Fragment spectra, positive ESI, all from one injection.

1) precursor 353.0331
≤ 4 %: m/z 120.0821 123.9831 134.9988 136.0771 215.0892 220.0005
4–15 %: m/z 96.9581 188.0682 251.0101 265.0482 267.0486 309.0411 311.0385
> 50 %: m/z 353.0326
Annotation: No confident match or formula. Eluted at 29 s.

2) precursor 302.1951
≤ 4 %: m/z 112.0996 128.1070
4–15 %: m/z 62.0604 [C2H8NO+] 81.0699 [C6H9+] 103.0946 162.0760 [C6H12NO4+] 202.1074 [C9H16NO4+]
15–50 %: m/z 123.1168 [C9H15+]
> 50 %: m/z 102.0913 [C5H12NO+] 302.1949 [C15H28NO5+ precursor]
Annotation: [M+H]+ of C15H27NO5; a weak lead is CC1(C)CC(OC(=O)CCC(=O)O)CC(C)(C)N1CCO or something close to it. Eluted at 29 s.
Ranked candidates for C15H27NO5 [M+H]+: CC1(C)CC(O)CC(C)(C)N1CCOC(=O)CCC(=O)O: 0.30; CC1(C)CC(OC(=O)CCC(=O)O)CC(C)(C)N1CCO: 0.30; something else: 0.40

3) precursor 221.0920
4–15 %: m/z 120.0808 [C8H10N+] 123.0610 130.0651 [C9H8N+] 132.0444 [C8H6NO+] 157.0758 [C10H9N2+] 176.0899 176.1180 202.1072 205.0966
15–50 %: m/z 90.0548 [C3H8NO2+] 158.0599 [C10H8NO+] 221.0920 [C11H13N2O3+ precursor]
> 50 %: m/z 122.0576 175.0865 [C10H11N2O+]
Annotation: [M+H]+ of C11H12N2O3; best candidate, uncertain: Oxindolylalanine, NC(CC1C(=O)Nc2ccccc21)C(=O)O. Eluted at 29 s.
Ranked candidates for C11H12N2O3 [M+H]+: Oxindolylalanine, NC(CC1C(=O)Nc2ccccc21)C(=O)O: 0.56; 2-amino-3-(2-oxo-1,3-dihydroindol-7-yl)propanoic acid, NC(Cc1cccc2c1NC(=O)C2)C(=O)O: 0.04; something else: 0.40

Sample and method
Organism or sample type: Homo sapiens
Instrument: Q Exactive
Preparation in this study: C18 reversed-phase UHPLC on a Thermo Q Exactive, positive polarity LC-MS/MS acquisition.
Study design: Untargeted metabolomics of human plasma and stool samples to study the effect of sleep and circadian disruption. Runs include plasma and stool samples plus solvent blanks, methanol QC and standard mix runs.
Method: C18 RP-UHPLC, positive mode, Q Exactive
Material: blood plasma
Title: ONR HumanStudy
